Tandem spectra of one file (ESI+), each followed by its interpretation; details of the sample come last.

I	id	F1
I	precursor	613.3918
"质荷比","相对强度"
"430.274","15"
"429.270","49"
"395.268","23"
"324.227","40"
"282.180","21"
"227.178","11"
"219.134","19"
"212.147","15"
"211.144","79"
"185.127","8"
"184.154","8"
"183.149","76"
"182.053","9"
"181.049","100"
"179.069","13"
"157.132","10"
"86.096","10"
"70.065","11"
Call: By mass alone: 86.096 C5H12N+, 70.065 C4H8N+. Formula: undetermined. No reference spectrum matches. It comes off at 230 s.

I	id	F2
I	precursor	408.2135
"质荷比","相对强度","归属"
"255.065","11",""
"249.156","11",""
"249.125","18",""
"243.132","15","C11H19N2O4+"
"229.156","12","C14H19N3+•"
"197.126","14",""
"186.092","11",""
"185.092","9","C8H13N2O3+"
"167.081","29","C8H11N2O2+"
"146.115","8",""
"137.079","8",""
"136.075","81","C8H10NO+"
"132.100","12",""
"132.077","9","C4H10N3O2+"
"121.085","8",""
"120.081","100","C8H10N+"
"110.071","20","C5H8N3+"
"86.096","19","C5H12N+"
Call: C20H30N3O6+; most likely C20H29N3O6 as [M+H]+. No structure assigned. (p = 0.71). It comes off at 214 s.

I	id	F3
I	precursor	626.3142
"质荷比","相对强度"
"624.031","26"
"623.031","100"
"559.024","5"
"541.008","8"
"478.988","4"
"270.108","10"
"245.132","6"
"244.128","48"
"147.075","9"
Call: Ion formula probably C27H44N7O10+. Much of the strong signal is not assigned to this ion. It comes off at 171 s.

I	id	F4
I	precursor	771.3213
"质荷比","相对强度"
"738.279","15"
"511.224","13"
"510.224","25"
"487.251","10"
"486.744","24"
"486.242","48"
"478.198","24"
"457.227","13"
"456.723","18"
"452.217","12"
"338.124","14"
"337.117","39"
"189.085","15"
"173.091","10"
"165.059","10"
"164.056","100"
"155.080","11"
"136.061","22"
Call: By mass alone: 173.091 C7H13N2O3+. Formula: undetermined. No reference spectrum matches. It comes off at 204 s.

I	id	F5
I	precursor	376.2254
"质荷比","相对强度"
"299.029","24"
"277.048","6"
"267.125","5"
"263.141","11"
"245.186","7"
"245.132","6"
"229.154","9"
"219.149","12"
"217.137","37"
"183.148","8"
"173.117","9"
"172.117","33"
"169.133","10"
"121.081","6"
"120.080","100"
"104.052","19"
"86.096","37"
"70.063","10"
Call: By mass alone: 120.080 C8H10N+, 86.096 C5H12N+. Commonly read as 120.080 (phenylalanine immonium), 86.096 (leucine or isoleucine immonium), though other structures fit. Formula: undetermined. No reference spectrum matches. It comes off at 213 s.

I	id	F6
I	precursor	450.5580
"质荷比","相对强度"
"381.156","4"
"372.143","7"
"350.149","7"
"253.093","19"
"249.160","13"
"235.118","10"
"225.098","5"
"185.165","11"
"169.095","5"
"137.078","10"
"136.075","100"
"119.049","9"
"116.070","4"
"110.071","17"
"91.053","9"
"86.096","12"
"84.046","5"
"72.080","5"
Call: By mass alone: 110.071 C5H8N3+, 91.053 C7H7+, 86.096 C5H12N+. Commonly read as 110.071 (histidine immonium), though other structures fit. Formula: undetermined. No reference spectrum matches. It comes off at 183 s.

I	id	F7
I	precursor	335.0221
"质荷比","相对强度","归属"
"256.066","15",""
"255.064","100","C15H11O4+ (SO3 lost)"
"227.068","5",""
"199.075","12","C13H11O2+"
"137.023","4","C7H5O3+"
Call: C15H11O7S+; most likely C15H10O7S as [M+H]+. No structure assigned. A better scan would help confirm this. (p = 0.92). It comes off at 214 s.
Structure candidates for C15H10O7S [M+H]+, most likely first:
Daidzein 4'-sulfate, O=c1c(-c2ccc(OS(=O)(=O)O)cc2)coc2cc(O)ccc12 (0.17)
[3-(4-hydroxyphenyl)-4-oxochromen-7-yl] hydrogen sulfate, O=c1c(-c2ccc(O)cc2)coc2cc(OS(=O)(=O)O)ccc12 (0.06)
not listed (0.77)

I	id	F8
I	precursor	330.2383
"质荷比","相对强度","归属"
"232.172","6",""
"231.168","21","C11H23N2O3+ (C5H9NO lost)"
"217.152","7",""
"213.160","6","C11H21N2O2+"
"199.141","12",""
"185.163","15",""
"173.126","11",""
"171.149","100","C9H19N2O+"
"132.100","7",""
"128.106","7","C7H14NO+"
"120.079","4",""
"116.109","7",""
"87.101","7",""
"86.096","35","C5H12N+"
"84.080","8","C5H10N+"
"73.084","5",""
"72.081","95","C4H10N+"
"70.066","5","C4H8N+"
Call: C16H32N3O4+; most likely C16H31N3O4 as [M+H]+. No structure assigned. (p = 0.96). It comes off at 186 s.
Structure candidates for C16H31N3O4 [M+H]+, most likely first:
Val-Val-Leu, CC(C)CC(NC(=O)C(NC(=O)C(N)C(C)C)C(C)C)C(=O)O (0.29)
Val-Val-Ile, CCC(C)C(NC(=O)C(NC(=O)C(N)C(C)C)C(C)C)C(=O)O (0.18)
not listed (0.53)

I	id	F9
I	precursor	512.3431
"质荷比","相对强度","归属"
"328.225","6",""
"216.140","12",""
"215.138","100","C10H19N2O3+"
"201.122","4","C9H17N2O3+"
"185.127","22",""
"184.073","5",""
"169.136","5",""
"157.133","16","C8H17N2O+"
"147.116","5","C11H15+"
"120.079","7",""
"86.096","26","C5H12N+"
"70.065","14","C4H8N+"
Call: C25H46N5O6+; most likely C25H45N5O6 as [M+H]+. No structure assigned. (p = 0.72). It comes off at 225 s.
Structure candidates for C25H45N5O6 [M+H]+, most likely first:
CCC(C)C(NC(=O)C(C)N)C(=O)NC(CC(C)C)C(=O)N1CCCC1C(=O)NC(C(=O)O)C(C)C (in silico) (0.04)
CC(C)CC(NC(=O)C(C)N)C(=O)NC(CC(C)C)C(=O)N1CCCC1C(=O)NC(C(=O)O)C(C)C (in silico) (0.04)
CCC(C)C(NC(=O)C(C)N)C(=O)NC(C(=O)N1CCCC1C(=O)NC(C(=O)O)C(C)C)C(C)CC (in silico) (0.03)
not listed (0.89)

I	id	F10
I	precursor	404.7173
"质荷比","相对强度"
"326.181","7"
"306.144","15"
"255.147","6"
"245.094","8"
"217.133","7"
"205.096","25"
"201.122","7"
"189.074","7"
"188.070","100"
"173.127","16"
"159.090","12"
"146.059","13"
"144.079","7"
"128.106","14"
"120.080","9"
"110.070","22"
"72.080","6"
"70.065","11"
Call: By mass alone: 159.090 C10H11N2+, 120.080 C8H10N+, 110.070 C5H8N3+, 72.080 C4H10N+, 70.065 C4H8N+. Commonly read as 110.070 (histidine immonium), though other structures fit. Formula: undetermined. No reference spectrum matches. It comes off at 192 s.

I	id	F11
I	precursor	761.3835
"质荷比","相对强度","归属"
"761.381","38","C35H53N8O11+ precursor"
"590.298","41",""
"589.297","71",""
"561.304","31",""
"548.277","27",""
"476.212","23",""
"443.235","27",""
"442.229","100",""
"425.203","62",""
"424.219","50",""
"371.194","60",""
"354.166","70",""
"353.179","33",""
"320.161","40",""
"258.108","77",""
"173.092","85","C7H13N2O3+"
"120.080","24","C8H10N+"
"86.096","23","C5H12N+"
Call: C35H53N8O11+; most likely C35H52N8O11 as [M+H]+. No structure assigned. Class: Polypeptides. (p = 0.82). It comes off at 210 s.

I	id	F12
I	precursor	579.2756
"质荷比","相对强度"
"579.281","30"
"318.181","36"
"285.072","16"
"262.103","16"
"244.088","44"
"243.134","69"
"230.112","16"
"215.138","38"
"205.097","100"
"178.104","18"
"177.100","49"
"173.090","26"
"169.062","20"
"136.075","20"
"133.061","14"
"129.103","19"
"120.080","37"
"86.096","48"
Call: By mass alone: 129.103 C6H13N2O+, 120.080 C8H10N+, 86.096 C5H12N+. Commonly read as 120.080 (phenylalanine immonium), 86.096 (leucine or isoleucine immonium), though other structures fit. Formula: undetermined. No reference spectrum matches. It comes off at 196 s.

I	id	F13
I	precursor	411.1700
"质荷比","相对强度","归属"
"264.100","8",""
"247.076","10",""
"245.091","6",""
"244.166","6","C11H22N3O3+"
"234.122","6","C12H16N3O2+"
"217.097","25","C12H13N2O2+"
"205.062","12","C13H7N3+•"
"175.086","7","C10H11N2O+"
"172.075","7","C11H10NO+"
"159.060","6",""
"143.116","5",""
"129.103","7",""
"127.086","6","C6H11N2O+"
"121.084","7",""
"120.080","100","C8H10N+"
"110.071","11","C5H8N3+"
"86.097","13","C5H12N+"
"70.065","9","C4H8N+"
Call: [M+H]+ of C18H26N4O5S; a weak lead is Phe-Asn-Met, CSCCC(NC(=O)C(CC(N)=O)NC(=O)C(N)Cc1ccccc1)C(=O)O or something close to it. (p = 0.65). It comes off at 186 s.
Structure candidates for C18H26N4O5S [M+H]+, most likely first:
Phe-Asn-Met, CSCCC(NC(=O)C(CC(N)=O)NC(=O)C(N)Cc1ccccc1)C(=O)O (0.65)
not listed (0.35)

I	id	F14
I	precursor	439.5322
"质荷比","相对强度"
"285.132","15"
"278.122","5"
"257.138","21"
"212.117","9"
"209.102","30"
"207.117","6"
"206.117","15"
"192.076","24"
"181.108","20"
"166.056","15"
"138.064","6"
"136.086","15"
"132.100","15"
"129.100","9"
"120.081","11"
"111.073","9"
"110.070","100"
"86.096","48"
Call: By mass alone: 136.086 C7H10N3+, 120.081 C8H10N+, 110.070 C5H8N3+, 86.096 C5H12N+. Commonly read as 110.070 (histidine immonium), 86.096 (leucine or isoleucine immonium), though other structures fit. Formula: undetermined. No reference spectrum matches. It comes off at 195 s.

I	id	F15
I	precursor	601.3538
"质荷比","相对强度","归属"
"485.250","23",""
"414.213","29","C20H32NO8+"
"371.231","27","C19H33NO6+•"
"304.165","39","C16H22N3O3+"
"300.171","22",""
"299.171","78","C13H23N4O4+"
"298.118","33","C16H16N3O3+"
"287.141","65",""
"270.122","40","C15H16N3O2+"
"215.139","60","C10H19N2O3+"
"188.139","23","C8H18N3O2+"
"187.144","48","C9H19N2O2+"
"171.112","90","C8H15N2O2+"
"159.091","39","C10H11N2+"
"143.118","100","C7H15N2O+"
"130.064","20","C9H8N+"
"101.071","82","C4H9N2O+"
"86.096","40","C5H12N+"
Call: C27H49N6O9+; most likely C27H48N6O9 as [M+H]+. No structure assigned. A better scan would help confirm this. (p = 0.89). It comes off at 225 s.

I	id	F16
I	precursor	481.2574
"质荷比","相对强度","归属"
"481.255","94","C21H41N2O8S+ precursor"
"357.245","19",""
"356.244","100",""
"355.259","16","C19H35N2O4+"
"320.150","12","C14H26NO5S+"
"297.168","11","C16H25O5+"
"269.173","20","C15H25O4+"
"231.161","24","C15H21NO+•"
"213.150","17","C15H19N+•"
"167.145","17",""
"162.111","13",""
"149.132","35","C11H17+"
"144.101","21","C7H14NO2+"
"136.073","14",""
"126.021","42","C2H8NO3S+"
"120.079","21",""
"86.095","21","C5H12N+"
"85.028","49","C4H5O2+"
Call: C21H41N2O8S+; most likely C21H40N2O8S as [M+H]+. No structure assigned. Class: Fatty Acyls. (p = 0.91). It comes off at 224 s.
Structure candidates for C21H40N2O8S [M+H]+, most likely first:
C[N+](C)(C)CC(CC(=O)[O-])OC(=O)CCCCCCCCCCC(=O)NCCS(=O)(=O)O (in silico) (0.22)
not listed (0.78)

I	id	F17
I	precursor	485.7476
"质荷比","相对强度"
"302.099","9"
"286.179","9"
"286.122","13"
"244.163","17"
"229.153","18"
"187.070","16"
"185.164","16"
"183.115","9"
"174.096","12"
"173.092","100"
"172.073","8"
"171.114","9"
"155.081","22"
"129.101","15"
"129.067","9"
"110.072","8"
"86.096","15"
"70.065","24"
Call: By mass alone: 155.081 C7H11N2O2+, 86.096 C5H12N+, 70.065 C4H8N+. Commonly read as 86.096 (leucine or isoleucine immonium), 70.065 (proline immonium), though other structures fit. Formula: undetermined. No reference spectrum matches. It comes off at 178 s.

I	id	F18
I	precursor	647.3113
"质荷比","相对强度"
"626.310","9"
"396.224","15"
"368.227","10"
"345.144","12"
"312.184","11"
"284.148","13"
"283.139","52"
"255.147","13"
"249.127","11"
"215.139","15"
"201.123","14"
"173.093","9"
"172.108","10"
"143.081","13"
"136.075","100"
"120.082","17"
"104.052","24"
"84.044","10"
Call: By mass alone: 143.081 C6H11N2O2+, 136.075 C8H10NO+, 84.044 C4H6NO+. Commonly read as 136.075 (tyrosine immonium), though other structures fit. Formula: undetermined. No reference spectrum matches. It comes off at 215 s.

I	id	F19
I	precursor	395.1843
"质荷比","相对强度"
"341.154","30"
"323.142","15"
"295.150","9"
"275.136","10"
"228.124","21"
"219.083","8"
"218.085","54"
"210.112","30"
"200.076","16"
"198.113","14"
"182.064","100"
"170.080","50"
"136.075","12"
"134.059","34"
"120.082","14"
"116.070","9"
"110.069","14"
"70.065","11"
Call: By mass alone: 116.070 C5H10NO2+, 70.065 C4H8N+. Formula: undetermined. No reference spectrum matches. It comes off at 165 s.

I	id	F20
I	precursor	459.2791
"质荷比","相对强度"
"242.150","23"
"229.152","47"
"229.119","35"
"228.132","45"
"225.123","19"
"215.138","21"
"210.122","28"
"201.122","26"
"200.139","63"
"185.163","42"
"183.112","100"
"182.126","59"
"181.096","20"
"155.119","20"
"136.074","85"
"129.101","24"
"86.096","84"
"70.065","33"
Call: By mass alone: 86.096 C5H12N+, 70.065 C4H8N+. Commonly read as 86.096 (leucine or isoleucine immonium), 70.065 (proline immonium), though other structures fit. Formula: undetermined. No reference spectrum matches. It comes off at 190 s.

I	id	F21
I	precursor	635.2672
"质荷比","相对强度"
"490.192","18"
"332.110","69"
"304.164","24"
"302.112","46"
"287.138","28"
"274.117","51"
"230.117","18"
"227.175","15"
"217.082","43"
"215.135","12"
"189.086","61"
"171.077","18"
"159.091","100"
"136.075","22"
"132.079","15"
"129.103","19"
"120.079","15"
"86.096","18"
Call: By mass alone: 159.091 C10H11N2+, 86.096 C5H12N+. Commonly read as 159.091 (tryptophan immonium), 86.096 (leucine or isoleucine immonium), though other structures fit. Formula: undetermined. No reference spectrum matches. It comes off at 199 s.

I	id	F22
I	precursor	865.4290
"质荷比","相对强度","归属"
"865.432","66","C39H61N8O14+ precursor"
"651.300","69",""
"633.286","50",""
"615.278","23",""
"564.266","36",""
"546.255","51",""
"536.273","24",""
"534.223","24","C17H36N5O14+"
"465.199","41",""
"448.192","23",""
"447.187","62",""
"399.187","35",""
"364.152","23",""
"346.136","24","C12H20N5O7+"
"302.171","72",""
"300.117","31",""
"215.138","100","C10H19N2O3+"
"189.087","33",""
Call: Ion formula probably C39H61N8O14+. (p = 0.69). It comes off at 198 s.

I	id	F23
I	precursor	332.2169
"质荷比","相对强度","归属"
"174.132","7",""
"173.128","100","C8H17N2O2+"
"128.107","13","C7H14NO+"
"110.070","13","C5H8N3+"
"86.096","40","C5H12N+"
Call: [M+H]+ of C15H29N3O5; a weak lead is Ser-Ile-Leu, CCC(C)C(NC(=O)C(N)CO)C(=O)NC(CC(C)C)C(=O)O or something close to it. (p = 0.51). It comes off at 195 s.
Structure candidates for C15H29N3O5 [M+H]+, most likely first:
Ser-Ile-Ile, CCC(C)C(NC(=O)C(NC(=O)C(N)CO)C(C)CC)C(=O)O (0.16)
Ser-Ile-Leu, CCC(C)C(NC(=O)C(N)CO)C(=O)NC(CC(C)C)C(=O)O (0.10)
Ser-Leu-Leu, CC(C)CC(NC(=O)C(CC(C)C)NC(=O)C(N)CO)C(=O)O (0.04)
Ser-Leu-Ile, CCC(C)C(NC(=O)C(CC(C)C)NC(=O)C(N)CO)C(=O)O (0.04)
not listed (0.66)

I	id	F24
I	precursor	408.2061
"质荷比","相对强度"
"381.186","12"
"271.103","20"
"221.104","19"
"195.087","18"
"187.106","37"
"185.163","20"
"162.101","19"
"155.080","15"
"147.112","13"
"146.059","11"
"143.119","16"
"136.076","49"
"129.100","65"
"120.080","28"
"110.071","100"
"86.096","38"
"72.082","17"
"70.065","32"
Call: By mass alone: 162.101 C9H12N3+, 147.112 C6H15N2O2+, 136.076 C8H10NO+, 120.080 C8H10N+, 110.071 C5H8N3+, 86.096 C5H12N+, 70.065 C4H8N+. Commonly read as 136.076 (tyrosine immonium), 120.080 (phenylalanine immonium), 110.071 (histidine immonium), though other structures fit. Formula: undetermined. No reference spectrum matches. It comes off at 178 s.

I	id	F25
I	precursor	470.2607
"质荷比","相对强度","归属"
"468.252","19",""
"322.211","17","C17H28N3O3+"
"292.199","18",""
"243.135","48","C14H17N3O+•"
"242.149","39","C11H20N3O3+"
"211.106","20","C10H15N2O3+"
"204.102","100","C12H14NO2+"
"197.128","26","C10H17N2O2+"
"183.112","75","C9H15N2O2+"
"177.055","55","C10H9O3+"
"147.045","34",""
"145.028","20","C9H5O2+"
"132.102","20","C6H14NO2+"
"110.070","13","C5H8N3+"
"101.070","35","C4H9N2O+"
"86.095","36","C5H12N+"
"84.045","14","C4H6NO+"
"72.080","16","C4H10N+"
Call: C21H36N5O7+; most likely C21H35N5O7 as [M+H]+. No structure assigned. A better scan would help confirm this. (p = 0.77). It comes off at 209 s.
Structure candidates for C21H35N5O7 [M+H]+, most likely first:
CC(C)CC(NC(=O)C(CCC(N)=O)NC(=O)C(NC(=O)C1CCC(=O)N1)C(C)C)C(=O)O (in silico) (0.06)
CCC(C)C(NC(=O)C(CCC(N)=O)NC(=O)C(NC(=O)C1CCC(=O)N1)C(C)C)C(=O)O (in silico) (0.05)
not listed (0.89)

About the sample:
Organism: Acinonyx jubatus
Mass spectrometer: maXis
Method: C18 positive ESI maXis
Time: Day 18
Material: feces
Health: unhealthy
Study: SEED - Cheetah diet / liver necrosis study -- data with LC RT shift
